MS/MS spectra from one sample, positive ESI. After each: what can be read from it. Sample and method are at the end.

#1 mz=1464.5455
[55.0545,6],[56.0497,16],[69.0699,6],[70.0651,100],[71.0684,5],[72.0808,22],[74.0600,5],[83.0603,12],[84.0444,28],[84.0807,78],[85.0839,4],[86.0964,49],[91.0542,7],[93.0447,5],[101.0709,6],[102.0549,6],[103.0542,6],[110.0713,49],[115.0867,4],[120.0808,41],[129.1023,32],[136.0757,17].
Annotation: Fragments with one fitting formula: 136.0757 C8H10NO+, 129.1023 C6H13N2O+, 110.0713 C5H8N3+, 103.0542 C8H7+, 102.0549 C4H8NO2+, 101.0709 C4H9N2O+, 93.0447 C5H5N2+, 91.0542 C7H7+, 86.0964 C5H12N+, 84.0807 C5H10N+, 84.0444 C4H6NO+, 83.0603 C4H7N2+, 72.0808 C4H10N+, 70.0651 C4H8N+, 69.0699 C5H9+, 56.0497 C3H6N+, 55.0545 C4H7+. Commonly read as 136.0757 (tyrosine immonium), 110.0713 (histidine immonium), 86.0964 (leucine or isoleucine immonium), though other structures fit. Formula: undetermined. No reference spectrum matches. Elutes at 5.1 min.

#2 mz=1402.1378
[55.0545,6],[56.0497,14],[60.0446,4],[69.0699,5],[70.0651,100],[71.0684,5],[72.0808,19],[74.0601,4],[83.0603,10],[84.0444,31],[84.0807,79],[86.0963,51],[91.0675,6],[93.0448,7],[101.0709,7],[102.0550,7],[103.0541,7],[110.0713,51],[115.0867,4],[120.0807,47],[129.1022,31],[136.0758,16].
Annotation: Fragments with one fitting formula: 136.0758 C8H10NO+, 129.1022 C6H13N2O+, 110.0713 C5H8N3+, 103.0541 C8H7+, 102.0550 C4H8NO2+, 101.0709 C4H9N2O+, 93.0448 C5H5N2+, 86.0963 C5H12N+, 84.0807 C5H10N+, 84.0444 C4H6NO+, 83.0603 C4H7N2+, 72.0808 C4H10N+, 70.0651 C4H8N+, 56.0497 C3H6N+, 55.0545 C4H7+. Commonly read as 136.0758 (tyrosine immonium), 110.0713 (histidine immonium), 86.0963 (leucine or isoleucine immonium), though other structures fit. Formula: undetermined. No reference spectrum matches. Elutes at 5.1 min.

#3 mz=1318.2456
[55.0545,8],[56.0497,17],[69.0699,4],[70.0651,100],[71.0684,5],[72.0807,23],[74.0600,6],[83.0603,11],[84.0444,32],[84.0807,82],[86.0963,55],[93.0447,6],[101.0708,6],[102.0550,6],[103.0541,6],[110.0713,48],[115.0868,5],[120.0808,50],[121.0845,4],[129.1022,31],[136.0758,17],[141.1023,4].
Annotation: Fragments with one fitting formula: 136.0758 C8H10NO+, 129.1022 C6H13N2O+, 110.0713 C5H8N3+, 103.0541 C8H7+, 102.0550 C4H8NO2+, 101.0708 C4H9N2O+, 93.0447 C5H5N2+, 86.0963 C5H12N+, 84.0807 C5H10N+, 84.0444 C4H6NO+, 83.0603 C4H7N2+, 74.0600 C3H8NO+, 72.0807 C4H10N+, 70.0651 C4H8N+, 56.0497 C3H6N+, 55.0545 C4H7+. Commonly read as 136.0758 (tyrosine immonium), 110.0713 (histidine immonium), 86.0963 (leucine or isoleucine immonium), though other structures fit. Formula: undetermined. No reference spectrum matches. Elutes at 5.1 min.

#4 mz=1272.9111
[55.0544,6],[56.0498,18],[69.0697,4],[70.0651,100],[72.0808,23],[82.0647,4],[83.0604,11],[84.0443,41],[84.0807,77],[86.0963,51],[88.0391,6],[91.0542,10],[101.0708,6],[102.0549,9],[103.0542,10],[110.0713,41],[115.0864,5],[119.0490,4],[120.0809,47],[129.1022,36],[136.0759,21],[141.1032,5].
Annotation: Fragments with one fitting formula: 136.0759 C8H10NO+, 129.1022 C6H13N2O+, 115.0864 C5H11N2O+, 110.0713 C5H8N3+, 103.0542 C8H7+, 102.0549 C4H8NO2+, 101.0708 C4H9N2O+, 91.0542 C7H7+, 88.0391 C3H6NO2+, 86.0963 C5H12N+, 84.0807 C5H10N+, 84.0443 C4H6NO+, 83.0604 C4H7N2+, 72.0808 C4H10N+, 70.0651 C4H8N+, 56.0498 C3H6N+, 55.0544 C4H7+. Commonly read as 136.0759 (tyrosine immonium), 110.0713 (histidine immonium), 86.0963 (leucine or isoleucine immonium), though other structures fit. Formula: undetermined. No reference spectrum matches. Elutes at 5.1 min.

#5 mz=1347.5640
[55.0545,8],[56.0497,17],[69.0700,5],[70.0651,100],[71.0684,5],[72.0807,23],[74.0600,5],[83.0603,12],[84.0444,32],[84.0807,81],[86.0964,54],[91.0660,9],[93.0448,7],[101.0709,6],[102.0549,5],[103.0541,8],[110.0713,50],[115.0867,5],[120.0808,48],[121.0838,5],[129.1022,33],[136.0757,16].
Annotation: Fragments with one fitting formula: 136.0757 C8H10NO+, 129.1022 C6H13N2O+, 110.0713 C5H8N3+, 103.0541 C8H7+, 102.0549 C4H8NO2+, 101.0709 C4H9N2O+, 93.0448 C5H5N2+, 86.0964 C5H12N+, 84.0807 C5H10N+, 84.0444 C4H6NO+, 83.0603 C4H7N2+, 74.0600 C3H8NO+, 72.0807 C4H10N+, 70.0651 C4H8N+, 69.0700 C5H9+, 56.0497 C3H6N+, 55.0545 C4H7+. Commonly read as 136.0757 (tyrosine immonium), 110.0713 (histidine immonium), 86.0964 (leucine or isoleucine immonium), though other structures fit. Formula: undetermined. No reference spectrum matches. Elutes at 5.1 min.

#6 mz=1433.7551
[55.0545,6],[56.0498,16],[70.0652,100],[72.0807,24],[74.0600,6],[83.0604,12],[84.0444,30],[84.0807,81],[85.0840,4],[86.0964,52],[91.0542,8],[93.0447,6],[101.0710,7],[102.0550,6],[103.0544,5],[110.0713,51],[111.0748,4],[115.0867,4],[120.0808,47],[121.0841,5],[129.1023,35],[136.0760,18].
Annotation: Fragments with one fitting formula: 136.0760 C8H10NO+, 129.1023 C6H13N2O+, 110.0713 C5H8N3+, 103.0544 C8H7+, 102.0550 C4H8NO2+, 101.0710 C4H9N2O+, 93.0447 C5H5N2+, 91.0542 C7H7+, 86.0964 C5H12N+, 84.0807 C5H10N+, 84.0444 C4H6NO+, 83.0604 C4H7N2+, 74.0600 C3H8NO+, 72.0807 C4H10N+, 70.0652 C4H8N+, 56.0498 C3H6N+, 55.0545 C4H7+. Commonly read as 136.0760 (tyrosine immonium), 110.0713 (histidine immonium), 86.0964 (leucine or isoleucine immonium), though other structures fit. Formula: undetermined. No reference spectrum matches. Elutes at 5.1 min.

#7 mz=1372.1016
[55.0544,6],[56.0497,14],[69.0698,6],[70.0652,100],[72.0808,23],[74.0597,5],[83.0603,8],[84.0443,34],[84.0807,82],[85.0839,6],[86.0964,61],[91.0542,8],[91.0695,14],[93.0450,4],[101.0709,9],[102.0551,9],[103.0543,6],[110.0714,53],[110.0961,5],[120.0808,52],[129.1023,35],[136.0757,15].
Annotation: Fragments with one fitting formula: 136.0757 C8H10NO+, 129.1023 C6H13N2O+, 110.0714 C5H8N3+, 103.0543 C8H7+, 102.0551 C4H8NO2+, 101.0709 C4H9N2O+, 91.0542 C7H7+, 86.0964 C5H12N+, 84.0807 C5H10N+, 84.0443 C4H6NO+, 83.0603 C4H7N2+, 72.0808 C4H10N+, 70.0652 C4H8N+, 69.0698 C5H9+, 56.0497 C3H6N+, 55.0544 C4H7+. Commonly read as 136.0757 (tyrosine immonium), 110.0714 (histidine immonium), 86.0964 (leucine or isoleucine immonium), though other structures fit. Formula: undetermined. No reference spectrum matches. Elutes at 5.1 min.

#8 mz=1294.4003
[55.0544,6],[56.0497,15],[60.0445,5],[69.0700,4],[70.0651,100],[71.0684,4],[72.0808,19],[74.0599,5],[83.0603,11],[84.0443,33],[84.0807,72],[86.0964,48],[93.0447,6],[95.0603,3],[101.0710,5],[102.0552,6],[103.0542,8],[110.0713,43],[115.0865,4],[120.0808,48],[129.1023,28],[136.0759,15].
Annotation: Fragments with one fitting formula: 136.0759 C8H10NO+, 129.1023 C6H13N2O+, 110.0713 C5H8N3+, 103.0542 C8H7+, 102.0552 C4H8NO2+, 93.0447 C5H5N2+, 86.0964 C5H12N+, 84.0807 C5H10N+, 84.0443 C4H6NO+, 83.0603 C4H7N2+, 74.0599 C3H8NO+, 72.0808 C4H10N+, 70.0651 C4H8N+, 56.0497 C3H6N+, 55.0544 C4H7+. Commonly read as 110.0713 (histidine immonium), 86.0964 (leucine or isoleucine immonium), 84.0807 (lysine or pipecolate immonium), though other structures fit. Formula: undetermined. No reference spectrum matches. Elutes at 5.1 min.

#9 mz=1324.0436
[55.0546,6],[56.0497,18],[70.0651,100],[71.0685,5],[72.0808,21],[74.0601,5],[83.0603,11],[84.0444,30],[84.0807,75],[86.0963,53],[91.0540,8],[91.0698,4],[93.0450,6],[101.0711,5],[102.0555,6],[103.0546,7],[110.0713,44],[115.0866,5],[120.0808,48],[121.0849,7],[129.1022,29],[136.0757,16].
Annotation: Fragments with one fitting formula: 136.0757 C8H10NO+, 129.1022 C6H13N2O+, 110.0713 C5H8N3+, 103.0546 C8H7+, 93.0450 C5H5N2+, 91.0540 C7H7+, 86.0963 C5H12N+, 84.0807 C5H10N+, 84.0444 C4H6NO+, 83.0603 C4H7N2+, 72.0808 C4H10N+, 70.0651 C4H8N+, 56.0497 C3H6N+, 55.0546 C4H7+. Commonly read as 136.0757 (tyrosine immonium), 110.0713 (histidine immonium), 86.0963 (leucine or isoleucine immonium), though other structures fit. Formula: undetermined. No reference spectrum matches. Elutes at 5.1 min.

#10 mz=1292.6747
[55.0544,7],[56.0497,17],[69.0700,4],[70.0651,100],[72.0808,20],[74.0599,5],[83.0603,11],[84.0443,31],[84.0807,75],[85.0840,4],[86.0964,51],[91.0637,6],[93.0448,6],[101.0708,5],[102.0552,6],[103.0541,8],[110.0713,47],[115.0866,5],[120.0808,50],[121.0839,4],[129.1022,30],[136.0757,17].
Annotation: Fragments with one fitting formula: 136.0757 C8H10NO+, 129.1022 C6H13N2O+, 115.0866 C5H11N2O+, 110.0713 C5H8N3+, 103.0541 C8H7+, 102.0552 C4H8NO2+, 93.0448 C5H5N2+, 86.0964 C5H12N+, 84.0807 C5H10N+, 84.0443 C4H6NO+, 83.0603 C4H7N2+, 74.0599 C3H8NO+, 72.0808 C4H10N+, 70.0651 C4H8N+, 56.0497 C3H6N+, 55.0544 C4H7+. Commonly read as 136.0757 (tyrosine immonium), 110.0713 (histidine immonium), 86.0964 (leucine or isoleucine immonium), though other structures fit. Formula: undetermined. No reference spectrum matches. Elutes at 5.1 min.

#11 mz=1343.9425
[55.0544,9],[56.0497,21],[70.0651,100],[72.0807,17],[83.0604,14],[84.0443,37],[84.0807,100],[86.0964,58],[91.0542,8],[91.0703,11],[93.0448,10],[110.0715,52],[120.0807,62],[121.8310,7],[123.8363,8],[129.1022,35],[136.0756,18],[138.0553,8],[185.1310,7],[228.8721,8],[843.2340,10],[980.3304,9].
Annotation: Fragments with one fitting formula: 138.0553 C7H8NO2+, 136.0756 C8H10NO+, 129.1022 C6H13N2O+, 110.0715 C5H8N3+, 93.0448 C5H5N2+, 91.0542 C7H7+, 86.0964 C5H12N+, 84.0807 C5H10N+, 84.0443 C4H6NO+, 83.0604 C4H7N2+, 72.0807 C4H10N+, 70.0651 C4H8N+, 56.0497 C3H6N+, 55.0544 C4H7+. Commonly read as 136.0756 (tyrosine immonium), 110.0715 (histidine immonium), 86.0964 (leucine or isoleucine immonium), though other structures fit. Formula: undetermined. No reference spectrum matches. Elutes at 5.1 min.

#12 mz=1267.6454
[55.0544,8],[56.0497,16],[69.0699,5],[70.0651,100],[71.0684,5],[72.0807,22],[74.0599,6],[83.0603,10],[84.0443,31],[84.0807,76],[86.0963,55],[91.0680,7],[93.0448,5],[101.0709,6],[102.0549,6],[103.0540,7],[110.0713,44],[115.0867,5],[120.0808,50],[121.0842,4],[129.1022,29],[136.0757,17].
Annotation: Fragments with one fitting formula: 136.0757 C8H10NO+, 129.1022 C6H13N2O+, 110.0713 C5H8N3+, 103.0540 C8H7+, 102.0549 C4H8NO2+, 101.0709 C4H9N2O+, 93.0448 C5H5N2+, 86.0963 C5H12N+, 84.0807 C5H10N+, 84.0443 C4H6NO+, 83.0603 C4H7N2+, 74.0599 C3H8NO+, 72.0807 C4H10N+, 70.0651 C4H8N+, 69.0699 C5H9+, 56.0497 C3H6N+, 55.0544 C4H7+. Commonly read as 136.0757 (tyrosine immonium), 110.0713 (histidine immonium), 86.0963 (leucine or isoleucine immonium), though other structures fit. Formula: undetermined. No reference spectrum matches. Elutes at 5.1 min.

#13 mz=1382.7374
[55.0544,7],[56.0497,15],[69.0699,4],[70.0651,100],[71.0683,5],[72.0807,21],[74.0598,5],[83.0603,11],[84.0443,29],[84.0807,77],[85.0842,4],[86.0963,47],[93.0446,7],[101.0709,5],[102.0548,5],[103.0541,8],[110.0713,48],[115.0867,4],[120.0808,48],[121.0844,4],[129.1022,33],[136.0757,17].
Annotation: Fragments with one fitting formula: 136.0757 C8H10NO+, 129.1022 C6H13N2O+, 110.0713 C5H8N3+, 103.0541 C8H7+, 102.0548 C4H8NO2+, 101.0709 C4H9N2O+, 93.0446 C5H5N2+, 86.0963 C5H12N+, 84.0807 C5H10N+, 84.0443 C4H6NO+, 83.0603 C4H7N2+, 74.0598 C3H8NO+, 72.0807 C4H10N+, 70.0651 C4H8N+, 56.0497 C3H6N+, 55.0544 C4H7+. Commonly read as 136.0757 (tyrosine immonium), 110.0713 (histidine immonium), 86.0963 (leucine or isoleucine immonium), though other structures fit. Formula: undetermined. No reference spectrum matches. Elutes at 5.1 min.

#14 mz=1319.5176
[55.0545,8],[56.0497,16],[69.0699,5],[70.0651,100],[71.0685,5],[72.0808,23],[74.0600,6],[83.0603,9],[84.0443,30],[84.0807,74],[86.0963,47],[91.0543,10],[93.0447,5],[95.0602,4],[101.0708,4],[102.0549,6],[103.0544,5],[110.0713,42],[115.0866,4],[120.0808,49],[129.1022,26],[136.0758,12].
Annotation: Fragments with one fitting formula: 136.0758 C8H10NO+, 129.1022 C6H13N2O+, 110.0713 C5H8N3+, 103.0544 C8H7+, 102.0549 C4H8NO2+, 91.0543 C7H7+, 86.0963 C5H12N+, 84.0807 C5H10N+, 84.0443 C4H6NO+, 83.0603 C4H7N2+, 74.0600 C3H8NO+, 72.0808 C4H10N+, 70.0651 C4H8N+, 56.0497 C3H6N+, 55.0545 C4H7+. Commonly read as 110.0713 (histidine immonium), 86.0963 (leucine or isoleucine immonium), 84.0807 (lysine or pipecolate immonium), though other structures fit. Formula: undetermined. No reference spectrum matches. Elutes at 5.2 min.

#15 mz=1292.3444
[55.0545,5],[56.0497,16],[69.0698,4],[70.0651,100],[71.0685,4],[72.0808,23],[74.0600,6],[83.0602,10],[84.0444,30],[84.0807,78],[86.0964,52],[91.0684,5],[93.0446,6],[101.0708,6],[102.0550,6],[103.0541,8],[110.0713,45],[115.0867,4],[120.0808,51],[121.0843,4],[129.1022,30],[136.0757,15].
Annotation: Fragments with one fitting formula: 136.0757 C8H10NO+, 129.1022 C6H13N2O+, 110.0713 C5H8N3+, 103.0541 C8H7+, 102.0550 C4H8NO2+, 101.0708 C4H9N2O+, 93.0446 C5H5N2+, 86.0964 C5H12N+, 84.0807 C5H10N+, 84.0444 C4H6NO+, 83.0602 C4H7N2+, 74.0600 C3H8NO+, 72.0808 C4H10N+, 70.0651 C4H8N+, 56.0497 C3H6N+, 55.0545 C4H7+. Commonly read as 110.0713 (histidine immonium), 86.0964 (leucine or isoleucine immonium), 84.0807 (lysine or pipecolate immonium), though other structures fit. Formula: undetermined. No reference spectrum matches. Elutes at 5.2 min.

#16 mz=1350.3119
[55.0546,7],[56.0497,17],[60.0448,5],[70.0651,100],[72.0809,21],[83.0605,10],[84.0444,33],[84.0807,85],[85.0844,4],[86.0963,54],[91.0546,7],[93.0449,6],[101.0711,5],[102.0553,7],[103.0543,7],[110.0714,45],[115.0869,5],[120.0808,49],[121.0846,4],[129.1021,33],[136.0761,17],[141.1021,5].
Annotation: Fragments with one fitting formula: 136.0761 C8H10NO+, 129.1021 C6H13N2O+, 115.0869 C5H11N2O+, 110.0714 C5H8N3+, 103.0543 C8H7+, 102.0553 C4H8NO2+, 101.0711 C4H9N2O+, 93.0449 C5H5N2+, 91.0546 C7H7+, 86.0963 C5H12N+, 84.0807 C5H10N+, 84.0444 C4H6NO+, 83.0605 C4H7N2+, 72.0809 C4H10N+, 70.0651 C4H8N+, 56.0497 C3H6N+, 55.0546 C4H7+. Commonly read as 136.0761 (tyrosine immonium), 110.0714 (histidine immonium), 86.0963 (leucine or isoleucine immonium), though other structures fit. Formula: undetermined. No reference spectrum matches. Elutes at 5.2 min.

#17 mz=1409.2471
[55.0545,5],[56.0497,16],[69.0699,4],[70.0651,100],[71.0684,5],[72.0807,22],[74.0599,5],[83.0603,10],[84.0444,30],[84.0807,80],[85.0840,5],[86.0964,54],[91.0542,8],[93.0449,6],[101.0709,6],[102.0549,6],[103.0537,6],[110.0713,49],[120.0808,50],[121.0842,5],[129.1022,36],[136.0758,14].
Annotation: Fragments with one fitting formula: 136.0758 C8H10NO+, 129.1022 C6H13N2O+, 110.0713 C5H8N3+, 103.0537 C8H7+, 102.0549 C4H8NO2+, 101.0709 C4H9N2O+, 93.0449 C5H5N2+, 91.0542 C7H7+, 86.0964 C5H12N+, 84.0807 C5H10N+, 84.0444 C4H6NO+, 83.0603 C4H7N2+, 74.0599 C3H8NO+, 72.0807 C4H10N+, 70.0651 C4H8N+, 56.0497 C3H6N+, 55.0545 C4H7+. Commonly read as 110.0713 (histidine immonium), 86.0964 (leucine or isoleucine immonium), 84.0807 (lysine or pipecolate immonium), though other structures fit. Formula: undetermined. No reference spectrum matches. Elutes at 5.2 min.

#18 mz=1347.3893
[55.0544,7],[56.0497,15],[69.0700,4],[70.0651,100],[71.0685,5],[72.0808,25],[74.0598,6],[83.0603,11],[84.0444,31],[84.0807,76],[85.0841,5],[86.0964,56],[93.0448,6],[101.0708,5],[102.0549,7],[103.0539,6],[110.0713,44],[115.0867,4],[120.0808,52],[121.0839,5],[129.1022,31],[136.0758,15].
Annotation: Fragments with one fitting formula: 136.0758 C8H10NO+, 129.1022 C6H13N2O+, 110.0713 C5H8N3+, 103.0539 C8H7+, 102.0549 C4H8NO2+, 101.0708 C4H9N2O+, 93.0448 C5H5N2+, 86.0964 C5H12N+, 84.0807 C5H10N+, 84.0444 C4H6NO+, 83.0603 C4H7N2+, 74.0598 C3H8NO+, 72.0808 C4H10N+, 70.0651 C4H8N+, 56.0497 C3H6N+, 55.0544 C4H7+. Commonly read as 136.0758 (tyrosine immonium), 110.0713 (histidine immonium), 86.0964 (leucine or isoleucine immonium), though other structures fit. Formula: undetermined. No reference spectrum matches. Elutes at 5.2 min.

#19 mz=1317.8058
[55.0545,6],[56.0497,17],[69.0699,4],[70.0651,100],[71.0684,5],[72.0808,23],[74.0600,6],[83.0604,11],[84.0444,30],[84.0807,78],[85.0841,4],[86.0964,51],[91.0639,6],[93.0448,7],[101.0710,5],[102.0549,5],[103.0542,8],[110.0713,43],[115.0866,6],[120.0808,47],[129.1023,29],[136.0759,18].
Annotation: Fragments with one fitting formula: 136.0759 C8H10NO+, 129.1023 C6H13N2O+, 115.0866 C5H11N2O+, 110.0713 C5H8N3+, 103.0542 C8H7+, 102.0549 C4H8NO2+, 93.0448 C5H5N2+, 86.0964 C5H12N+, 84.0807 C5H10N+, 84.0444 C4H6NO+, 83.0604 C4H7N2+, 74.0600 C3H8NO+, 72.0808 C4H10N+, 70.0651 C4H8N+, 56.0497 C3H6N+, 55.0545 C4H7+. Commonly read as 136.0759 (tyrosine immonium), 110.0713 (histidine immonium), 86.0964 (leucine or isoleucine immonium), though other structures fit. Formula: undetermined. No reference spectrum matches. Elutes at 5.2 min.

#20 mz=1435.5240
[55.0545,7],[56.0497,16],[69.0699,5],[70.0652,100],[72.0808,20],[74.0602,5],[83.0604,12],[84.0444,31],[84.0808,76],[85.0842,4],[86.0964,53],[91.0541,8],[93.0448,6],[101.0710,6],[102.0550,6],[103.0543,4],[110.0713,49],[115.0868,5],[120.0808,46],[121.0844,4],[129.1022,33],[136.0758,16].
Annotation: Fragments with one fitting formula: 136.0758 C8H10NO+, 129.1022 C6H13N2O+, 110.0713 C5H8N3+, 102.0550 C4H8NO2+, 101.0710 C4H9N2O+, 93.0448 C5H5N2+, 91.0541 C7H7+, 86.0964 C5H12N+, 84.0808 C5H10N+, 84.0444 C4H6NO+, 83.0604 C4H7N2+, 74.0602 C3H8NO+, 72.0808 C4H10N+, 70.0652 C4H8N+, 56.0497 C3H6N+, 55.0545 C4H7+. Commonly read as 136.0758 (tyrosine immonium), 110.0713 (histidine immonium), 86.0964 (leucine or isoleucine immonium), though other structures fit. Formula: undetermined. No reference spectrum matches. Elutes at 5.2 min.

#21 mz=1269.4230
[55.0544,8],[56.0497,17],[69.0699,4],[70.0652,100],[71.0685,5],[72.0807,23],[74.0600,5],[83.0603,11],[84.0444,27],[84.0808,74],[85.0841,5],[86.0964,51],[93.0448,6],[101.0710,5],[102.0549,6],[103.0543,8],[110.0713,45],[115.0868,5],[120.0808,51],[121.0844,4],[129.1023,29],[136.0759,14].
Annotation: Fragments with one fitting formula: 136.0759 C8H10NO+, 129.1023 C6H13N2O+, 115.0868 C5H11N2O+, 110.0713 C5H8N3+, 103.0543 C8H7+, 102.0549 C4H8NO2+, 101.0710 C4H9N2O+, 93.0448 C5H5N2+, 86.0964 C5H12N+, 84.0808 C5H10N+, 84.0444 C4H6NO+, 83.0603 C4H7N2+, 74.0600 C3H8NO+, 72.0807 C4H10N+, 70.0652 C4H8N+, 56.0497 C3H6N+, 55.0544 C4H7+. Commonly read as 110.0713 (histidine immonium), 86.0964 (leucine or isoleucine immonium), 84.0808 (lysine or pipecolate immonium), though other structures fit. Formula: undetermined. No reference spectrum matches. Elutes at 5.2 min.

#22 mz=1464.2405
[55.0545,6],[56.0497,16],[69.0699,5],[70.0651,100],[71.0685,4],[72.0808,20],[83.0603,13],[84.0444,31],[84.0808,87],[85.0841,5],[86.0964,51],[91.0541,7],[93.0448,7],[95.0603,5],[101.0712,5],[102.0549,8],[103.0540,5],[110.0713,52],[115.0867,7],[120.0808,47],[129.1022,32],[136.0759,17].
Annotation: Fragments with one fitting formula: 136.0759 C8H10NO+, 129.1022 C6H13N2O+, 115.0867 C5H11N2O+, 110.0713 C5H8N3+, 103.0540 C8H7+, 102.0549 C4H8NO2+, 101.0712 C4H9N2O+, 93.0448 C5H5N2+, 91.0541 C7H7+, 86.0964 C5H12N+, 84.0808 C5H10N+, 84.0444 C4H6NO+, 83.0603 C4H7N2+, 72.0808 C4H10N+, 70.0651 C4H8N+, 56.0497 C3H6N+, 55.0545 C4H7+. Commonly read as 136.0759 (tyrosine immonium), 110.0713 (histidine immonium), 86.0964 (leucine or isoleucine immonium), though other structures fit. Formula: undetermined. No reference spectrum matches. Elutes at 5.2 min.

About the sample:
Sample origin: Mus musculus
Acquired on: Q Exactive
Sample: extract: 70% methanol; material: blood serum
Title: BAAT knockout mouse metabolome
